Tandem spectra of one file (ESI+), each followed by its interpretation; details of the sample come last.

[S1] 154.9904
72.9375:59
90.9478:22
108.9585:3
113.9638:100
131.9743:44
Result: Reads as inorganic or metal-containing ion. (p = 0.80). RT = 283 s

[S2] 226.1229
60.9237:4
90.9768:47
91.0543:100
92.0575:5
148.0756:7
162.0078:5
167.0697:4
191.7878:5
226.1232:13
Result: Best ion formula, uncertain: C15H16NO+. This ion alone may not settle the call. (p = 0.73). RT = 304 s.
Fragment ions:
91.0543 C7H7+
148.0756 C9H10NO+ loss of C6H6
226.1232 precursor

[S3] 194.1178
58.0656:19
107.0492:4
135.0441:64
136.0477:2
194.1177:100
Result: [M]+ of C11H16NO2; best candidate, uncertain: (4-carboxyphenyl)methyl-trimethylazanium, C[N+](C)(C)Cc1ccc(C(=O)O)cc1. (p = 0.58). RT = 275 s.
Fragment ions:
58.0656 C3H8N+
107.0492 C7H7O+ loss of C4H9NO
135.0441 C8H7O2+ loss of C3H9N
194.1177 precursor
Ranked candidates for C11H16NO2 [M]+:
(4-carboxyphenyl)methyl-trimethylazanium, C[N+](C)(C)Cc1ccc(C(=O)O)cc1, p=58%
(3-carboxyphenyl)methyl-trimethylazanium, C[N+](C)(C)Cc1cccc(C(=O)O)c1, p=6%
none of these, p=36%

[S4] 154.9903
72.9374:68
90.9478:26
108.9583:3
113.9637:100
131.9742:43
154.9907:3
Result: Reads as inorganic or metal-containing ion. (p = 0.80). RT = 313 s

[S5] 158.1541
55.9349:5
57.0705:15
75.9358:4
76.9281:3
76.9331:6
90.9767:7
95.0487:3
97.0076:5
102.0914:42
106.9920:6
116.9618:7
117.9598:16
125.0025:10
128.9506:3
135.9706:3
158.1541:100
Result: Likely formula C9H19NO ([M+H]+, ion C9H20NO+). RT = 304 s

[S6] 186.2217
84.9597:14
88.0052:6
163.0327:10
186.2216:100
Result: Best ion formula, uncertain: C12H28N+. RT = 276 s

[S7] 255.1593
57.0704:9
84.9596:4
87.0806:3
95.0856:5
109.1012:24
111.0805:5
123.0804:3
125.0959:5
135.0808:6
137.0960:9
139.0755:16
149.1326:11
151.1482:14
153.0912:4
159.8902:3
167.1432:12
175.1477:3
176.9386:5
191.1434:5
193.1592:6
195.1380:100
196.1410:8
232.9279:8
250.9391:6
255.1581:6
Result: Likely formula C14H22O4 ([M+H]+, ion C14H23O4+). (p = 0.90). RT = 286 s.
Fragment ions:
57.0704 C4H9+
95.0856 C7H11+
109.1012 C8H13+
111.0805 C7H11O+
125.0959 C8H13O+
135.0808 C9H11O+
137.0960 C9H13O+
139.0755 C8H11O2+
149.1326 C11H17+
151.1482 C11H19+
167.1432 C11H19O+ loss of C3H4O3
191.1434 C13H19O+ loss of CH2O2 + H2O
193.1592 C13H21O+ loss of CH2O3
195.1380 C12H19O2+ loss of C2H4O2
255.1581 precursor

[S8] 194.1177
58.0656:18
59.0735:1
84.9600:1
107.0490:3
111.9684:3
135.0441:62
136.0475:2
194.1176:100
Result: [M]+ of C11H16NO2; best candidate, uncertain: (4-carboxyphenyl)methyl-trimethylazanium, C[N+](C)(C)Cc1ccc(C(=O)O)cc1. (p = 0.58). RT = 305 s.
Fragment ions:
58.0656 C3H8N+
107.0490 C7H7O+ loss of C4H9NO
135.0441 C8H7O2+ loss of C3H9N
194.1176 precursor
Ranked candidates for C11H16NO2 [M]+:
(4-carboxyphenyl)methyl-trimethylazanium, C[N+](C)(C)Cc1ccc(C(=O)O)cc1, p=58%
(3-carboxyphenyl)methyl-trimethylazanium, C[N+](C)(C)Cc1cccc(C(=O)O)c1, p=6%
none of these, p=36%

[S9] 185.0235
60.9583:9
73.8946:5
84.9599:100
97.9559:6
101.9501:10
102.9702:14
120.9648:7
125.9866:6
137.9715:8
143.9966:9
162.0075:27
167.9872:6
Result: Reads as inorganic or metal-containing ion. (p = 0.80). RT = 290 s

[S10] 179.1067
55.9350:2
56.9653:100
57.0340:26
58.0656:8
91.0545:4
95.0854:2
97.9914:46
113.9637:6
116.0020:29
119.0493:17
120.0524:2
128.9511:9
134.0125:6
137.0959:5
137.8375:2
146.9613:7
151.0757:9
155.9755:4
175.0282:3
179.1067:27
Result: Best ion formula, uncertain: C11H15O2+. A better scan would help confirm this. Much of the strong signal is not assigned to this ion. RT = 303 s

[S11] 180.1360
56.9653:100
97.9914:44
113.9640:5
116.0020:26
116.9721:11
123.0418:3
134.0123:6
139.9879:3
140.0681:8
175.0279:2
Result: Composition C9H19NNaO+; not identified further. This ion alone may not settle the call. Much of the strong signal is not assigned to this ion. RT = 276 s

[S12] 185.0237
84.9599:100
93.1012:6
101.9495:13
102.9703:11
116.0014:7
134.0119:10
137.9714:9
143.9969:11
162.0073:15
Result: Reads as inorganic or metal-containing ion. (p = 0.80). RT = 321 s

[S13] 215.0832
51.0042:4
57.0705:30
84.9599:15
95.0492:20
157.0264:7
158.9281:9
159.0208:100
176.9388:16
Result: Likely formula C10H15O3P ([M+H]+, ion C10H16O3P+). (p = 0.82). RT = 281 s.
Fragment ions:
57.0705 C4H9+
159.0208 C6H8O3P+ loss of C4H8
Ranked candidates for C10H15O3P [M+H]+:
tert-butyl(phenoxy)phosphinic acid, CC(C)(C)P(=O)(O)Oc1ccccc1, p=16%
(2-tert-butylphenyl) dihydrogen phosphite, CC(C)(C)c1ccccc1OP(O)O, p=4%
none of these, p=80%

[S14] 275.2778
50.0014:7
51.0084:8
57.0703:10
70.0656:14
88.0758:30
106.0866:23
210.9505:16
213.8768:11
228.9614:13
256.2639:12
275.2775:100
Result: No confident formula. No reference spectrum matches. RT = 319 s

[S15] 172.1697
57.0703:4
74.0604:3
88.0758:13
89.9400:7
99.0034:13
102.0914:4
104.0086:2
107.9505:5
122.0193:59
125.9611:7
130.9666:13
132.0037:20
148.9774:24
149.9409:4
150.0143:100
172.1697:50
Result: Likely formula C10H21NO ([M+H]+, ion C10H22NO+). Much of the strong signal is not assigned to this ion. RT = 306 s

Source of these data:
Mass spectrometer: Q Exactive
Run type: standard
Method: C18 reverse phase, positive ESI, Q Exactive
Data set: ONR Primary Bile acids
Keywords: GNPS, Metabolomics, Bile acids
